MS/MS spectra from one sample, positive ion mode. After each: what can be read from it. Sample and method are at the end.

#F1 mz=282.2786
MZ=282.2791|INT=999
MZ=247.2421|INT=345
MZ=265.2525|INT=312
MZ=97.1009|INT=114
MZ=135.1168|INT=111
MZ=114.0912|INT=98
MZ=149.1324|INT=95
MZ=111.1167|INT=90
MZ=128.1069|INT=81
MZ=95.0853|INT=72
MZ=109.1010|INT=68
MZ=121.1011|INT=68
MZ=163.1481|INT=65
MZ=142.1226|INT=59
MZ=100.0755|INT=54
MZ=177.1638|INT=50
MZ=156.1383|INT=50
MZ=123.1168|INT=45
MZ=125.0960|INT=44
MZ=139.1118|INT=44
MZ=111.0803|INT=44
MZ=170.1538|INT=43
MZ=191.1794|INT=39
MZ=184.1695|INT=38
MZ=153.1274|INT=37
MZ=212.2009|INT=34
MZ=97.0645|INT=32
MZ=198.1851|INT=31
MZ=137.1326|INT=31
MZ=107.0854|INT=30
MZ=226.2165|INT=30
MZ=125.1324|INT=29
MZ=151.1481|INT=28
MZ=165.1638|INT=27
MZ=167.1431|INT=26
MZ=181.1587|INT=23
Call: A weak lead: FA 18:1 amide, C18H35NO, [M+H]+. Confidence 0.61. Observed at 321 s.
Peak assignments: 282.2791: precursor; 265.2525: C18H33O+ (loss of NH3); 247.2421: C18H31+ (loss of H2O + NH3); 226.2165: C14H28NO+ (loss of C4H8); 212.2009: C13H26NO+ (loss of C5H10); 198.1851: C12H24NO+ (loss of C6H12); 184.1695: C11H22NO+ (loss of C7H14); 181.1587: C12H21O+ (loss of C6H15N); 170.1538: C10H20NO+ (loss of C8H16); 167.1431: C11H19O+ (loss of C7H17N); 165.1638: C12H21+ (loss of C6H15NO); 156.1383: C9H18NO+ (loss of C9H18); 153.1274: C10H17O+ (loss of C8H19N); 151.1481: C11H19+ (loss of C7H17NO); 149.1324: C11H17+ (loss of C7H19NO); 142.1226: C8H16NO+ (loss of C10H20); 139.1118: C9H15O+ (loss of C9H21N); 137.1326: C10H17+ (loss of C8H19NO); 135.1168: C10H15+ (loss of C8H21NO); 128.1069: C7H14NO+ (loss of C11H22); 125.1324: C9H17+ (loss of C9H19NO); 125.0960: C8H13O+ (loss of C10H23N); 123.1168: C9H15+ (loss of C9H21NO); 121.1011: C9H13+ (loss of C9H23NO); 114.0912: C6H12NO+ (loss of C12H24); 111.1167: C8H15+ (loss of C10H21NO); 111.0803: C7H11O+ (loss of C11H25N); 109.1010: C8H13+ (loss of C10H23NO); 107.0854: C8H11+ (loss of C10H25NO); 100.0755: C5H10NO+ (loss of C13H26); 97.1009: C7H13+ (loss of C11H23NO); 97.0645: C6H9O+ (loss of C12H27N); 95.0853: C7H11+ (loss of C11H25NO)

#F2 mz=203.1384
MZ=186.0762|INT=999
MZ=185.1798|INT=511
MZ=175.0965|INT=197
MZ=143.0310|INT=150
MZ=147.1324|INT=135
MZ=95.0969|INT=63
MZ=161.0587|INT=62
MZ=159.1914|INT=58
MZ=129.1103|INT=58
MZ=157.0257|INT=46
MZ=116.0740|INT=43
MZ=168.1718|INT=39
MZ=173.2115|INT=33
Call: Ion formula probably C9H19N2O3+. This scan alone may not settle the call. Some main peaks are unassigned, so the spectrum may be mixed. Observed at 317 s.

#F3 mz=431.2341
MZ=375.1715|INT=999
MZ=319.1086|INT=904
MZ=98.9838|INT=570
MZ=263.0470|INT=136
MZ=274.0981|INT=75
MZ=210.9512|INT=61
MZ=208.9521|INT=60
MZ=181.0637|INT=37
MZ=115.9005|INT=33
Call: Precursor loses C4H8 to 375.1715. Tentative formulas, best first: C25H36O4P+ (65% of fragment height). Observed at 308 s.

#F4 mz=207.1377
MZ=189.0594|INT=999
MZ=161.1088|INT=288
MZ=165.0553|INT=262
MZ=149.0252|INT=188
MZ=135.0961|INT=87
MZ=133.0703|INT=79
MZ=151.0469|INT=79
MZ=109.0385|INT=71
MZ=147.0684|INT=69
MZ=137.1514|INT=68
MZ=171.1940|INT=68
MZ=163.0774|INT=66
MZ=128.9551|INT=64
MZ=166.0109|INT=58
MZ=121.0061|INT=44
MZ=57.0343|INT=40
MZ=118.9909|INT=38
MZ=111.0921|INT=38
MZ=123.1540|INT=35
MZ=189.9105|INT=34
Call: The ion is C13H19O2+. This scan alone may not settle the call. Some main peaks are unassigned, so the spectrum may be mixed. Observed at 329 s.

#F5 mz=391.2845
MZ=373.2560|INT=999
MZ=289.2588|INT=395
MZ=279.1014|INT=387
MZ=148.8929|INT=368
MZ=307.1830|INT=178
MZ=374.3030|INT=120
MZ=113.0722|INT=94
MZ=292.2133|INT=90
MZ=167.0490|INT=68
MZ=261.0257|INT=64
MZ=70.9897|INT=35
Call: Ion formula probably C24H39O4+. This scan alone may not settle the call. Some main peaks are unassigned, so the spectrum may be mixed. Observed at 342 s.

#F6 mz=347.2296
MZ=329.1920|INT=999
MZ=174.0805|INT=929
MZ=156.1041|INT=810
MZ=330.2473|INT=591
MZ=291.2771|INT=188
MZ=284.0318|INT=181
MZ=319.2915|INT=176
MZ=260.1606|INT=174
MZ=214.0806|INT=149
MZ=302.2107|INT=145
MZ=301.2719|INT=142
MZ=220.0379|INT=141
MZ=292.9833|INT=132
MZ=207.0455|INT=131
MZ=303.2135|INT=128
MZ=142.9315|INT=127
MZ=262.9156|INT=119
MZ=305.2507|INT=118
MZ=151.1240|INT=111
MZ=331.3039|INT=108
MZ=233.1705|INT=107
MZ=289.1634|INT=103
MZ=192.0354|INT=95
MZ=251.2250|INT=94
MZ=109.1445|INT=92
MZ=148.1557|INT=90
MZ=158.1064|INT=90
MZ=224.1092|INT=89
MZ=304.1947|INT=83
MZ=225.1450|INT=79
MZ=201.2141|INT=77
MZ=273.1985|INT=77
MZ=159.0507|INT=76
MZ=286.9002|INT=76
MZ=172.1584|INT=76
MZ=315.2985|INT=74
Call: Ion formula probably C18H32N2NaO3+. Another ion of the same compound would help confirm this. Observed at 319 s.

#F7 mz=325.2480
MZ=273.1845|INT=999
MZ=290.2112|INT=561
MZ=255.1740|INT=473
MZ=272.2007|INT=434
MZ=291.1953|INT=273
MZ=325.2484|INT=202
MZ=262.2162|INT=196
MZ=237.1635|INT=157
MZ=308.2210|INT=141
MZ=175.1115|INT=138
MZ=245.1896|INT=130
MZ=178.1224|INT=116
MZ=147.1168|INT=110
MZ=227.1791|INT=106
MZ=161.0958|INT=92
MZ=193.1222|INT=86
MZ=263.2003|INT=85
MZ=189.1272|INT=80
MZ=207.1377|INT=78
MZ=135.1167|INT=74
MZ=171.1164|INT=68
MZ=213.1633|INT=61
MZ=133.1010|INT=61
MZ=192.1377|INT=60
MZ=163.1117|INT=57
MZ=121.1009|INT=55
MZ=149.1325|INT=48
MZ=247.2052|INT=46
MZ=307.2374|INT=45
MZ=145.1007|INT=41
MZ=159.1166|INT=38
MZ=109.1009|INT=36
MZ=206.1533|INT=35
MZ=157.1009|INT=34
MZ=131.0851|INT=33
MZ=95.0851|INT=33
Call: Ion formula probably C18H33N2O3+. This scan alone may not settle the call. Confidence 0.69. Observed at 312 s.
Peak assignments: 325.2484: precursor; 308.2210: C18H30NO3+ (loss of NH3); 307.2374: C18H31N2O2+ (loss of H2O); 290.2112: C18H28NO2+ (loss of H2O + NH3); 272.2007: C18H26NO+ (loss of 2 H2O + NH3); 263.2003: C17H27O2+ (loss of CH6N2O); 262.2162: C17H28NO+ (loss of CH5NO2); 247.2052: C17H27O+ (loss of CH6N2O2); 245.1896: C17H25O+ (loss of CH8N2O2); 227.1791: C17H23+ (loss of CH10N2O3); 213.1633: C16H21+ (loss of C2H12N2O3); 207.1377: C13H19O2+ (loss of C5H14N2O); 193.1222: C12H17O2+ (loss of C6H16N2O); 192.1377: C12H18NO+ (loss of C6H15NO2); 178.1224: C11H16NO+ (loss of C7H17NO2); 175.1115: C12H15O+ (loss of C6H18N2O2); 171.1164: C13H15+ (loss of C5H18N2O3); 163.1117: C11H15O+ (loss of C7H18N2O2); 161.0958: C11H13O+ (loss of C7H20N2O2); 149.1325: C11H17+ (loss of C7H16N2O3); 147.1168: C11H15+ (loss of C7H18N2O3); 145.1007: C11H13+ (loss of C7H20N2O3); 135.1167: C10H15+ (loss of C8H18N2O3); 133.1010: C10H13+ (loss of C8H20N2O3); 121.1009: C9H13+

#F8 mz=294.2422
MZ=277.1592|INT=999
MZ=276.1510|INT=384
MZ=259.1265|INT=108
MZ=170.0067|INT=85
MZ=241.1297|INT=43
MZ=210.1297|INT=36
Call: The ion is C18H32NO2+. This scan alone may not settle the call. Some main peaks are unassigned, so the spectrum may be mixed. Observed at 326 s.

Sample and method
Sample origin: Homo sapiens
MS platform: LTQ Orbitrap Velos
Time: 3 hours
Method: lipidomics, positive mode
Material: Calu-3 2B4 cells
Treatment: MERS-CoV delta4b mutant infection
Study: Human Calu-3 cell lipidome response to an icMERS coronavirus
